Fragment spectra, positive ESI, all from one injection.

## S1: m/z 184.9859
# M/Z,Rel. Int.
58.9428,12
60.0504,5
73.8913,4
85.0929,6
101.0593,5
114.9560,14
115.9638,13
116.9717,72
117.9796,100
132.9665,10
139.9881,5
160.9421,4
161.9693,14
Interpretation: Likely inorganic or metal-containing ion. Retention time: 285 s.

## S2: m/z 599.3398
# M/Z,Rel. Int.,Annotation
70.0650,100,C4H8N+
72.0808,9,C4H10N+
83.0600,5,C4H7N2+
84.0442,5,C4H6NO+
84.0806,17,C5H10N+
86.0962,30,C5H12N+
102.0548,6,C4H8NO2+
110.0711,42,C5H8N3+
120.0809,16,C8H10N+
127.0865,6,C6H11N2O+
129.1019,9,C6H13N2O+
136.0754,5,C8H10NO+
155.0814,14,C7H11N2O2+
229.1543,24,C11H21N2O3+
284.1231,13,C12H18N3O5+
285.1351,5,C15H17N4O2+
397.2073,7,C18H29N4O6+
599.3407,29,C27H47N6O9+ precursor
Interpretation: Ion formula probably C27H47N6O9+. Retention time: 238 s.

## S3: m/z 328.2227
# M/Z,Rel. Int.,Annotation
70.0651,100,C4H8N+
72.0807,7,C4H10N+
86.0962,11,C5H12N+
211.1436,6,C11H19N2O2+
215.1386,33,C10H19N2O3+
229.1541,15,C11H21N2O3+ (C5H9NO lost)
328.2221,16,C16H30N3O4+ precursor
Interpretation: [M+H]+ of C16H29N3O4; a weak lead is CCC(C)C(NC(=O)C1CCCN1C(=O)C(N)C(C)C)C(=O)O or something close to it. Retention time: 226 s.
Structure candidates for C16H29N3O4 [M+H]+, most likely first: Ile-Pro-Val, CCC(C)C(N)C(=O)N1CCCC1C(=O)NC(C(=O)O)C(C)C (28%); Leu-Pro-Val, CC(C)CC(N)C(=O)N1CCCC1C(=O)NC(C(=O)O)C(C)C (10%); CCC(C)C(NC(=O)C1CCCN1C(=O)C(N)C(C)C)C(=O)O (3%); not listed (59%)

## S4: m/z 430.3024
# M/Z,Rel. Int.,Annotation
69.0698,5,C5H9+
70.0650,5,C4H8N+
72.0807,8,C4H10N+
83.0603,4,C4H7N2+
84.0443,7,C4H6NO+
84.0806,12,C5H10N+
86.0962,100,C5H12N+
118.0860,6,C5H12NO2+
129.1020,8,C6H13N2O+
131.1176,13,C6H15N2O+
143.1177,5,C7H15N2O+
225.1229,7,C11H17N2O3+
242.1493,30,C11H20N3O3+
313.1861,7,C14H25N4O4+
430.3044,14,C20H40N5O5+ precursor
Interpretation: Likely formula C20H39N5O5 ([M+H]+, ion C20H40N5O5+). A better scan would help confirm this. Retention time: 206 s.

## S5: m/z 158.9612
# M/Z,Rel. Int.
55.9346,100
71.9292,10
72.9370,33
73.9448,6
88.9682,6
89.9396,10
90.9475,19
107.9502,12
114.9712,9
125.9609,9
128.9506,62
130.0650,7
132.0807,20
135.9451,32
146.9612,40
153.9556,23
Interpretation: Likely inorganic or metal-containing ion. Retention time: 175 s.

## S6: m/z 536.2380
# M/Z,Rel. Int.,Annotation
56.0496,39,C3H6N+
61.0107,23,C2H5S+
70.0651,67,C4H8N+
84.0441,17,C4H6NO+
84.0807,47,C5H10N+
86.0963,68,C5H12N+
102.0548,14,C4H8NO2+
104.0527,100,C4H10NS+
106.0496,20,C3H8NO3+
113.0707,21,C5H9N2O+
120.0807,14,C8H10N+
129.1023,37,C6H13N2O+
161.0742,11,C6H13N2OS+
217.0818,25,C8H13N2O5+
235.0920,12,C8H15N2O6+
261.0894,14,
431.1953,18,C18H31N4O6S+
536.2358,15,C21H38N5O9S+ precursor
Interpretation: Likely formula C21H37N5O9S ([M+H]+, ion C21H38N5O9S+). A better scan would help confirm this. Retention time: 208 s.
Structure candidates for C21H37N5O9S [M+H]+, most likely first: CSCCC(NC(=O)C(C)NC(=O)C(N)C(C)O)C(=O)NC(CC(=O)O)C(=O)NC(C(=O)O)C(C)C (in silico) (12%); not listed (88%)

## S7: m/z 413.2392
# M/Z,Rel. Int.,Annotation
70.0650,13,C4H8N+
70.0769,4,
72.0807,100,C4H10N+
84.0443,29,C4H6NO+
86.0964,61,C5H12N+
116.0705,18,C5H10NO2+
118.0861,55,C5H12NO2+
132.1012,10,C6H14NO2+
143.1176,7,C7H15N2O+
166.9987,6,
189.1232,65,C8H17N2O3+
197.1282,25,C10H17N2O2+
268.1644,8,C13H22N3O3+
296.1606,22,C14H22N3O4+
Interpretation: Likely formula C19H32N4O6 ([M+H]+, ion C19H33N4O6+). A better scan would help confirm this. Retention time: 263 s.

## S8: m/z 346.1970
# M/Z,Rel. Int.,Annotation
69.0698,9,C5H9+
72.0807,14,C4H10N+
86.0963,69,C5H12N+
88.0391,16,C3H6NO2+
96.0805,4,C6H10N+
118.0860,4,C5H12NO2+
141.1021,14,C7H13N2O+
156.1018,18,C8H14NO2+
183.1125,6,C9H15N2O2+
201.1230,100,C9H17N2O3+
229.1179,27,C10H17N2O4+
Interpretation: [M+H]+ of C15H27N3O6; a weak lead is Asp-Leu-Val, CC(C)CC(NC(=O)C(N)CC(=O)O)C(=O)NC(C(=O)O)C(C)C or something close to it. Retention time: 219 s.
Structure candidates for C15H27N3O6 [M+H]+, most likely first: Asp-Leu-Val, CC(C)CC(NC(=O)C(N)CC(=O)O)C(=O)NC(C(=O)O)C(C)C (8%); Asp-Ile-Val, CCC(C)C(NC(=O)C(N)CC(=O)O)C(=O)NC(C(=O)O)C(C)C (7%); not listed (85%)

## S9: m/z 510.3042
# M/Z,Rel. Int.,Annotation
70.0650,32,C4H8N+
72.0806,14,C4H10N+
74.0599,9,C3H8NO+
84.0444,12,C4H6NO+
84.0809,8,C5H10N+
86.0962,30,C5H12N+
110.0711,100,C5H8N3+
120.0808,9,C8H10N+
129.1015,10,C6H13N2O+
132.1013,10,C6H14NO2+
178.1337,23,C10H16N3+
223.1552,27,C11H19N4O+
242.1494,7,C11H20N3O3+
251.1497,33,
260.1600,7,
361.1962,9,C17H25N6O3+
379.2089,10,
510.3003,44,C23H40N7O6+ precursor
Interpretation: Likely formula C23H39N7O6 ([M+H]+, ion C23H40N7O6+). Retention time: 226 s.

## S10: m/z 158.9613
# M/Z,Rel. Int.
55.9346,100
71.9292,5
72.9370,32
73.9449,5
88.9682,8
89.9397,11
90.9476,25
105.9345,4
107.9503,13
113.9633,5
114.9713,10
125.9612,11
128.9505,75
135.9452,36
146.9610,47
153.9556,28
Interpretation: Likely inorganic or metal-containing ion. Retention time: 179 s.

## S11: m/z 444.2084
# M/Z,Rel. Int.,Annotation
60.0445,10,C2H6NO+
70.0651,57,C4H8N+
72.0807,9,C4H10N+
74.0234,5,C2H4NO2+
84.0443,8,C4H6NO+
84.0807,13,C5H10N+
86.0963,100,C5H12N+
87.0551,14,C3H7N2O+
105.0658,7,C3H9N2O2+
112.0867,10,C5H10N3+
116.0339,4,C4H6NO3+
129.1021,8,C6H13N2O+
133.0606,66,C4H9N2O3+
211.1549,7,C10H19N4O+
229.1539,16,C11H21N2O3+
246.1438,11,C10H20N3O4+
266.1491,5,C13H20N3O3+
Interpretation: Likely formula C18H29N5O8 ([M+H]+, ion C18H30N5O8+). Retention time: 200 s.
Structure candidates for C18H29N5O8 [M+H]+, most likely first: CC(C)CC(NC(=O)C(CO)NC(=O)C1CCC(=O)N1)C(=O)NC(CC(N)=O)C(=O)O (in silico) (16%); not listed (84%)

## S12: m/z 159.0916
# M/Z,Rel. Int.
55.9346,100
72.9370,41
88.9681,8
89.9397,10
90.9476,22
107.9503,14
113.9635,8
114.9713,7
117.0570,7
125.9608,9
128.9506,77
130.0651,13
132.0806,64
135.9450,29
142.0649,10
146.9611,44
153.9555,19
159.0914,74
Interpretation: Likely inorganic or metal-containing ion. Retention time: 174 s.

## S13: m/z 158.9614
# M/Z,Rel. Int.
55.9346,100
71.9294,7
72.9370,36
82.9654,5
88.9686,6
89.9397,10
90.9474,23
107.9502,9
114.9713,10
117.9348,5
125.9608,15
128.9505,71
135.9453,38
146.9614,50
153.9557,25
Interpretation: Likely inorganic or metal-containing ion. Retention time: 285 s.

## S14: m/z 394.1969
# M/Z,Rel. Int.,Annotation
73.0284,6,C3H5O2+
86.0963,77,C5H12N+
88.0391,8,C3H6NO2+
100.0392,5,C4H6NO2+
120.0807,37,C8H10N+
138.0913,7,C8H12NO+
141.1019,10,C7H13N2O+
156.1022,11,C8H14NO2+
166.0860,20,C9H12NO2+
183.1124,7,C9H15N2O2+
201.1230,100,C9H17N2O3+
229.1176,29,C10H17N2O4+
Interpretation: [M+H]+ of C19H27N3O6; a weak lead is Asp-Ile-Phe, CCC(C)C(NC(=O)C(N)CC(=O)O)C(=O)NC(Cc1ccccc1)C(=O)O or something close to it. Retention time: 259 s.
Structure candidates for C19H27N3O6 [M+H]+, most likely first: Asp-Ile-Phe, CCC(C)C(NC(=O)C(N)CC(=O)O)C(=O)NC(Cc1ccccc1)C(=O)O (52%); Asp-Leu-Phe, CC(C)CC(NC(=O)C(N)CC(=O)O)C(=O)NC(Cc1ccccc1)C(=O)O (7%); not listed (41%)

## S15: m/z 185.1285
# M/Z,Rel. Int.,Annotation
98.0599,18,C5H8NO+ (C4H9NO lost)
100.0755,6,C5H10NO+ (C4H7NO lost)
125.1072,18,C7H13N2+ (C2H4O2 lost)
126.0912,100,C7H12NO+ (C2H5NO lost)
143.1177,10,C7H15N2O+ (C2H2O lost)
185.1282,18,C9H17N2O2+ precursor
Interpretation: Likely N-[3-(2-oxopyrrolidin-1-yl)propyl]acetamide, CC(=O)NCCCN1CCCC1=O (C9H16N2O2, [M+H]+). Retention time: 177 s.
Structure candidates for C9H16N2O2 [M+H]+, most likely first: N-[3-(2-oxopyrrolidin-1-yl)propyl]acetamide, CC(=O)NCCCN1CCCC1=O (77%); not listed (23%)

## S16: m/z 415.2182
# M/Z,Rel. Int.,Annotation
56.0496,10,C3H6N+
70.0650,10,C4H8N+
74.0600,36,C3H8NO+
84.0442,39,C4H6NO+
86.0963,75,C5H12N+
102.0548,20,C4H8NO2+
120.0654,100,C4H10NO3+
129.0661,6,C5H9N2O2+
130.0498,22,C5H8NO3+
141.0658,6,C6H9N2O2+
173.0918,48,C7H13N2O3+
191.1024,57,C7H15N2O4+
197.1282,33,C10H17N2O2+
225.1229,11,C11H17N2O3+
268.1646,18,C13H22N3O3+
296.1601,21,C14H22N3O4+
397.2073,60,C18H29N4O6+ (H2O lost)
Interpretation: Likely formula C18H30N4O7 ([M+H]+, ion C18H31N4O7+). Retention time: 225 s.

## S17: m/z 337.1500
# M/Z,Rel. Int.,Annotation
76.0391,8,C2H6NO2+
120.0806,100,C8H10N+
133.0605,11,C4H9N2O3+
177.1019,52,C10H13N2O+
205.0968,19,C11H13N2O2+
Interpretation: [M+H]+ of C15H20N4O5; a weak lead is NCC(=O)NC(Cc1ccccc1)C(=O)NCC(=O)NCC(=O)O or something close to it. Class: Polypeptides. Retention time: 174 s.
Structure candidates for C15H20N4O5 [M+H]+, most likely first: NCC(=O)NC(Cc1ccccc1)C(=O)NCC(=O)NCC(=O)O (68%); not listed (32%)

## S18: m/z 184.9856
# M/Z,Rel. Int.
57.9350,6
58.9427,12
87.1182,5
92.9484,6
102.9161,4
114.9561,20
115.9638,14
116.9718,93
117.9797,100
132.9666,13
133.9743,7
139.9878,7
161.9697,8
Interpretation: Likely inorganic or metal-containing ion. Retention time: 289 s.

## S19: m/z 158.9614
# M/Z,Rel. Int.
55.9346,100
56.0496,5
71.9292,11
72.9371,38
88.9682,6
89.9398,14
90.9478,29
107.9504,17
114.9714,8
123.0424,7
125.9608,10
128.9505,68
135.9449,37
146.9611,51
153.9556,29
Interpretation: Likely inorganic or metal-containing ion. Retention time: 297 s.

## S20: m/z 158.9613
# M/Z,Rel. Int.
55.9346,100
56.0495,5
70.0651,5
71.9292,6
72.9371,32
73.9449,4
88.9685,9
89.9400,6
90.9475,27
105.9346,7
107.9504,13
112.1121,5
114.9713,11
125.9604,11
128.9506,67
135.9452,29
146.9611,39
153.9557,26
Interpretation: Likely inorganic or metal-containing ion. Retention time: 289 s.

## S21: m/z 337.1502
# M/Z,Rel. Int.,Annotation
76.0392,7,C2H6NO2+
120.0806,100,C8H10N+
133.0606,12,C4H9N2O3+
177.1019,52,C10H13N2O+
205.0967,18,C11H13N2O2+
319.1386,4,C15H19N4O4+ (H2O lost)
Interpretation: [M+H]+ of C15H20N4O5; a weak lead is NCC(=O)NC(Cc1ccccc1)C(=O)NCC(=O)NCC(=O)O or something close to it. Class: Polypeptides. Retention time: 170 s.
Structure candidates for C15H20N4O5 [M+H]+, most likely first: NCC(=O)NC(Cc1ccccc1)C(=O)NCC(=O)NCC(=O)O (68%); not listed (32%)

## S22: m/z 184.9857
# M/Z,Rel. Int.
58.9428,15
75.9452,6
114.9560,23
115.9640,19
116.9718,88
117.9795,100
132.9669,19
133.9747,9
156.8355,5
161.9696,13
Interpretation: Likely inorganic or metal-containing ion. Retention time: 294 s.

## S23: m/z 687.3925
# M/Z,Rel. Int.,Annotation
70.0650,13,C4H8N+
84.0442,19,C4H6NO+
86.0962,100,C5H12N+
102.0551,17,C4H8NO2+
129.0655,7,C5H9N2O2+
197.1286,10,C10H17N2O2+
203.1386,5,C9H19N2O3+
215.1387,36,C10H19N2O3+
243.1327,28,C11H19N2O4+
245.7582,4,
338.2075,8,C17H28N3O4+
356.2176,13,C17H30N3O5+
445.2634,4,
485.2566,18,C17H37N6O10+
631.5624,4,
644.4491,4,
Interpretation: Likely formula C31H54N6O11 ([M+H]+, ion C31H55N6O11+). A better scan would help confirm this. Retention time: 265 s.

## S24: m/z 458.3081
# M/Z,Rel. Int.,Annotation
70.0650,89,C4H8N+
72.0807,13,C4H10N+
84.0804,6,C5H10N+
86.0963,62,C5H12N+
102.0546,13,C4H8NO2+
112.0869,15,C5H10N3+
115.0863,7,C5H11N2O+
132.1015,11,C6H14NO2+
136.0758,6,C8H10NO+
143.1174,12,C7H15N2O+
147.0761,21,C5H11N2O3+
156.8802,6,
215.1384,9,C10H19N2O3+
225.1710,12,C11H21N4O+
229.1539,6,C11H21N2O3+
263.2997,7,
345.2243,10,C14H29N6O4+
458.3071,100,C20H40N7O5+ precursor
Interpretation: Ion formula probably C20H40N7O5+. Retention time: 224 s.

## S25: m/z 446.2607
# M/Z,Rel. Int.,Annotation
60.0444,8,C2H6NO+
69.0699,6,C5H9+
72.0807,10,C4H10N+
86.0963,100,C5H12N+
87.0998,10,
102.0549,10,C4H8NO2+
173.0924,9,C7H13N2O3+
173.1283,6,C8H17N2O2+
184.0718,4,C7H10N3O3+
201.0873,15,C8H13N2O4+
202.0822,4,C7H12N3O4+
245.1856,13,C12H25N2O3+
269.1609,5,C12H21N4O3+
287.1707,4,C12H23N4O4+
297.1550,7,C13H21N4O4+
315.1660,9,C13H23N4O5+
Interpretation: Likely formula C19H35N5O7 ([M+H]+, ion C19H36N5O7+). Class: Polypeptides. Retention time: 240 s.

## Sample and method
Source: Homo sapiens
MS platform: Q Exactive
Clinical group: cystic fibrosis
Treatment: before Trikafta
Project: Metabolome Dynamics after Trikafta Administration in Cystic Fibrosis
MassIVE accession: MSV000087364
